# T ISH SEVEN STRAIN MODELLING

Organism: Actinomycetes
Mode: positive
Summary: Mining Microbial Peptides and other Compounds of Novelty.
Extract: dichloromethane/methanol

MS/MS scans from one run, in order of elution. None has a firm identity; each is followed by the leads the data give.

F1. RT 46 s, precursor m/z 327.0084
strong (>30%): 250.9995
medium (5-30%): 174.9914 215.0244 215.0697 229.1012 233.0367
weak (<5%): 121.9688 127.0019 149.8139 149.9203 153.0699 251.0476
Candidate ion formulas, none certain: C7H16KN2O6S2+ 0.09. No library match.

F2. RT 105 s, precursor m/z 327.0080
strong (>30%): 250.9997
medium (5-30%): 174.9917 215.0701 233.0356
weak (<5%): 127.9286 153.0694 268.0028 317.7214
Best ion formula, uncertain: C9H19Cl3O4P+.

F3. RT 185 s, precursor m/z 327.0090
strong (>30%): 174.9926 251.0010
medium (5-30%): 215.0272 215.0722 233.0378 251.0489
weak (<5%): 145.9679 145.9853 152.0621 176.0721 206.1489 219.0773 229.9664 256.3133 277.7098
Best ion formula, uncertain: C9H19Cl3O4P+.

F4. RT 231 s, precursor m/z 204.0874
strong (>30%): 126.0549 [C6H8NO2+ (C2H6O3 lost)] 186.0766 [C8H12NO4+ (H2O lost)]
medium (5-30%): 123.9415 138.0553 [C7H8NO2+ (CH6O3 lost)] 153.9185 168.0654 [C8H10NO3+ (2 H2O lost)] 178.9805 186.1370 201.8925
Likely formula C8H13NO5 ([M+H]+, ion C8H14NO5+).
Candidates, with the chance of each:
N-Acetyl-D-Mannosamine, CC(=O)NC(C=O)C(O)C(O)C(O)CO as [M+H-H2O]+ (17%)
N-acetylglucosamine, CC(=O)NC1C(O)OC(CO)C(O)C1O as [M+H-H2O]+ (16%)
CC(=O)NC1C2OCC(O2)C(O)C1O as [M+H]+ (10%)
something else (57%)

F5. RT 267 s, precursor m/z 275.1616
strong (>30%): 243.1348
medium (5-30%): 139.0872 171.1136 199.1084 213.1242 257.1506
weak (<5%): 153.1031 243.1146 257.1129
Mass differences fit CH4O to 243.1348. Candidate ion formulas, none certain: C12H23N2O5+ 0.65; C13H19N6O+ 0.19; C15H24NaO3+ 0.12. If right, neutral C12H22N2O5, [M+H]+. If C12H23N2O5+: fragments: 257.1506 C12H21N2O4+, 243.1348 C11H19N2O4+, 213.1242 C10H17N2O3+, 199.1084 C9H15N2O3+, 171.1136 C8H15N2O2+, 139.0872 C7H11N2O+. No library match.

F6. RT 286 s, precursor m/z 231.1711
strong (>30%): 126.0914 [C7H12NO+] 130.0863 172.0971 [C8H14NO3+ (C3H9N lost)]
medium (5-30%): 128.1069 [C7H14NO+] 154.0868 [C8H12NO2+ (C3H11NO lost)] 187.1816 [C10H23N2O+ (CO2 lost)] 189.1601 [C9H21N2O2+ (C2H2O lost)] 213.1236 213.1596 [C11H21N2O2+ (H2O lost)]
weak (<5%): 143.1546 199.0402 204.8773 206.8821 211.8426
Likely formula C11H22N2O3 ([M+H]+, ion C11H23N2O3+).
Candidates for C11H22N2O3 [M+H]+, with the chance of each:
2-acetamido-6-(propylamino)hexanoic acid, CCCNCCCCC(NC(C)=O)C(=O)O (8%)
2-acetamido-6-(propan-2-ylamino)hexanoic acid, CC(=O)NC(CCCCNC(C)C)C(=O)O (3%)
something else (89%)

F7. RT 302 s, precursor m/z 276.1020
strong (>30%): 200.0858 [C13H11FN+ (C2H4O3 lost)] 244.0757 [C14H11FNO2+ (CH4O lost)]
medium (5-30%): 232.1121 [C14H15FNO+ (CO2 lost)]
weak (<5%): 202.1013
Likely formula C15H14FNO3 ([M+H]+, ion C15H15FNO3+).
Candidates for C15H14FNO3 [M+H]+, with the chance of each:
COC1CCc2nc3ccc(F)cc3c(C(=O)O)c2C1 (10%)
COC(=O)c1cnc(C)cc1-c1cc(CO)ccc1F (5%)
COC1CCc2nc3cc(F)ccc3c(C(=O)O)c2C1 (4%)
COC1CCc2nc3c(F)cccc3c(C(=O)O)c2C1 (4%)
something else (77%)

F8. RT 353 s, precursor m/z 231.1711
strong (>30%): 126.0915 [C7H12NO+] 130.0865 172.0972 [C8H14NO3+ (C3H9N lost)]
medium (5-30%): 128.1069 [C7H14NO+] 154.0867 [C8H12NO2+ (C3H11NO lost)] 187.1810 [C10H23N2O+ (CO2 lost)] 189.1603 [C9H21N2O2+ (C2H2O lost)] 213.1252 213.1602 [C11H21N2O2+ (H2O lost)]
weak (<5%): 144.1023 144.1381 213.1067
Likely formula C11H22N2O3 ([M+H]+, ion C11H23N2O3+).
Candidates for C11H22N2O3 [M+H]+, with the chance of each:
2-acetamido-6-(propylamino)hexanoic acid, CCCNCCCCC(NC(C)=O)C(=O)O (8%)
2-acetamido-6-(propan-2-ylamino)hexanoic acid, CC(=O)NC(CCCCNC(C)C)C(=O)O (3%)
something else (89%)
